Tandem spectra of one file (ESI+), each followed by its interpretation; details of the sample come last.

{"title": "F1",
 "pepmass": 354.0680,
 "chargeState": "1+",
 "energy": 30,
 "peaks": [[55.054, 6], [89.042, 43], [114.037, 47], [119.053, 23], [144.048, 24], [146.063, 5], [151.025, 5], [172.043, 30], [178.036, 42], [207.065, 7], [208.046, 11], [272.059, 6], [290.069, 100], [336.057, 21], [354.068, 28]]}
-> Precursor loses H2O to 336.057, C6H8O6 to 178.036. Ranked ion formulas (unconfirmed): C12H20NO7S2+, score 0.63. Top candidate: [M+H]+ of C12H19NO7S2. Assuming C12H20NO7S2+: peaks explained: 336.057 C12H18NO6S2+, 290.069 C11H16NO6S+, 272.059 C11H14NO5S+, 207.065 C11H11O4+, 172.043 C7H10NO2S+, 146.063 C6H12NOS+, 144.048 C6H10NOS+, 119.053 C5H11OS+, 114.037 C5H8NS+, 89.042 C4H9S+, 55.054 C4H7+. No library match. Elutes at 190 s.

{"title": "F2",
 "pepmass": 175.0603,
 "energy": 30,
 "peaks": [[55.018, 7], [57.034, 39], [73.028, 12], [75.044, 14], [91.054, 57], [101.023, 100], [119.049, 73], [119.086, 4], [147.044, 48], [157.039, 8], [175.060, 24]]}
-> Composition C7H11O5+; not identified further. Elutes at 193 s.

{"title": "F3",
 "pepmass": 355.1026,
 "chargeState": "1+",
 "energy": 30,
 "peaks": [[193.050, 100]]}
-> [M+H]+ of C16H18O9; probably Scopolin, COc1cc2ccc(=O)oc2cc1OC1OC(CO)C(O)C(O)C1O or a near isomer. Estimated probability 0.80. Elutes at 195 s.
Peak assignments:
  193.050: C10H9O4+
Ranked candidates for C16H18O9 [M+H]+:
  Scopolin, COc1cc2ccc(=O)oc2cc1OC1OC(CO)C(O)C(O)C1O, p=0.30
  Magnolioside, COc1cc2oc(=O)ccc2cc1OC1OC(CO)C(O)C(O)C1O, p=0.03
  other, p=0.67

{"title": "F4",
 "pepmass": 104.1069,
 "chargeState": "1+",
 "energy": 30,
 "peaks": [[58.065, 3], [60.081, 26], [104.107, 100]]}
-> Best structure, with high confidence: Choline, C[N+](C)(C)CCO (C5H14NO, [M]+). Class: Organonitrogen compounds. Estimated probability 0.93. Elutes at 189 s.
Peak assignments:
  104.107: precursor
  60.081: C3H10N+ protonated trimethylamine
  58.065: C3H8N+ dimethyliminium
Ranked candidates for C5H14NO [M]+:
  Choline, C[N+](C)(C)CCO, p=0.93
  other, p=0.07

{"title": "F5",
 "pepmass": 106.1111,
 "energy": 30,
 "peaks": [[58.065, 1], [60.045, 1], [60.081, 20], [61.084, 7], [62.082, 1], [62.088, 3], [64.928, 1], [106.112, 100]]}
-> Fragments with one fitting formula: 60.081 C3H10N+. Formula: undetermined. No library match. Elutes at 184 s.

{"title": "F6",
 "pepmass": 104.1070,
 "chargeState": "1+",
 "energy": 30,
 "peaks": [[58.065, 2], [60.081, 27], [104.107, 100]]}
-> Best structure, with high confidence: Choline, C[N+](C)(C)CCO (C5H14NO, [M]+). Class: Organonitrogen compounds. Estimated probability 0.93. Elutes at 192 s.
Peak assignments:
  104.107: precursor
  60.081: C3H10N+ protonated trimethylamine
  58.065: C3H8N+ dimethyliminium
Ranked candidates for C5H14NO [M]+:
  Choline, C[N+](C)(C)CCO, p=0.93
  other, p=0.07

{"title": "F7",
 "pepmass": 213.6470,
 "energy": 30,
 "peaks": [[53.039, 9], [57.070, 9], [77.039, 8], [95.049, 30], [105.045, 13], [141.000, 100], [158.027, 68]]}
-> Formula: undetermined. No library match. The spectrum may be mixed. Elutes at 185 s.

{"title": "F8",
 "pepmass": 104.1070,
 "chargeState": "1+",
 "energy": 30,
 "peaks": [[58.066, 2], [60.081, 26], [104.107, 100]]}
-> Best structure, with high confidence: Choline, C[N+](C)(C)CCO (C5H14NO, [M]+). Class: Organonitrogen compounds. Estimated probability 0.93. Elutes at 196 s.
Peak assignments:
  104.107: precursor
  60.081: C3H10N+ protonated trimethylamine
  58.066: C3H8N+ dimethyliminium
Ranked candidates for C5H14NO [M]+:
  Choline, C[N+](C)(C)CCO, p=0.93
  other, p=0.07

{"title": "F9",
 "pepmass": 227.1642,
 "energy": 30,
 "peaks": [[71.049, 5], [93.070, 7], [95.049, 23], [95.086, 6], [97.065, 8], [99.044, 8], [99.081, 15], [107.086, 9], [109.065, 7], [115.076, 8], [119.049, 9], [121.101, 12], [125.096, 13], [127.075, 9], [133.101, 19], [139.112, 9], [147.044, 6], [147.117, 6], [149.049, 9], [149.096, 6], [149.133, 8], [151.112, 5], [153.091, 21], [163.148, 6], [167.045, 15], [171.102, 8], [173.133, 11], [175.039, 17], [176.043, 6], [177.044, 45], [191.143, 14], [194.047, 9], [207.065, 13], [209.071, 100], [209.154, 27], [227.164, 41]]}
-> Likely formula C13H22O3 ([M+H]+, ion C13H23O3+). Elutes at 194 s.

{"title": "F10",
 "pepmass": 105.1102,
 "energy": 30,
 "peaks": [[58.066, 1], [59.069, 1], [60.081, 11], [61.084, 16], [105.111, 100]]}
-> Composition C5H14NO+; not identified further. The selected precursor is its M+1 isotope peak. Elutes at 185 s.

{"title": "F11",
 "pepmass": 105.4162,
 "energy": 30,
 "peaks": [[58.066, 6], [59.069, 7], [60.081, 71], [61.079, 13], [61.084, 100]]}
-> Formula: undetermined. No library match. The spectrum may be mixed. Elutes at 184 s.

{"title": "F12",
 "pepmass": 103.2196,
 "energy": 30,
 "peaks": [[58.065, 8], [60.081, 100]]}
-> Formula: undetermined. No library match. The spectrum may be mixed. Elutes at 187 s.

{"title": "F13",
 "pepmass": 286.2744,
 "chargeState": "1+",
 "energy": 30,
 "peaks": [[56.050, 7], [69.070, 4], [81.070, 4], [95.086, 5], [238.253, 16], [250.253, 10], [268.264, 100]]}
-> Likely formula C17H35NO2 ([M+H]+, ion C17H36NO2+). Class: Organooxygen compounds. Estimated probability 0.99. Elutes at 190 s.
Peak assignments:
  268.264: C17H34NO+ (H2O lost)
  250.253: C17H32N+ (2 H2O lost)
  238.253: C16H32N+ (CH4O2 lost)
  95.086: C7H11+
  81.070: C6H9+
  69.070: C5H9+
  56.050: C3H6N+

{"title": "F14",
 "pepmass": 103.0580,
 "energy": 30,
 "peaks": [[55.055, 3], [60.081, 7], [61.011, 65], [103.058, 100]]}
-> Ion formula probably C5H11S+. Estimated probability 0.66. Elutes at 188 s.
Peak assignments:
  103.058: precursor
  61.011: C2H5S+ (C3H6 lost)
  55.055: C4H7+ (CH4S lost)

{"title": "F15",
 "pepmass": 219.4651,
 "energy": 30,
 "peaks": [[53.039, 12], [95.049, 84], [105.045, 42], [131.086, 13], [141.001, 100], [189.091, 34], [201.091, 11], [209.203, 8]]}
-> Formula: undetermined. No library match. Elutes at 186 s.

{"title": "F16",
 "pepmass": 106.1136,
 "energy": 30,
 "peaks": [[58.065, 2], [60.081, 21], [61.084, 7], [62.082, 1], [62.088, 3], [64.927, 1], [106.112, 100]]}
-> Ion formula probably C5H14NO+. The selected precursor is its M+2 isotope peak. Estimated probability 0.55. Elutes at 184 s.

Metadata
Organism or sample type: Arabidopsis thaliana
Mass spectrometer: Thermo Q Exactive HF hybrid Orbitrap
Method: HILIC amide, positive mode
Material: plant tissue
Project: Arabidopsis Nit1 knockout metabolomics
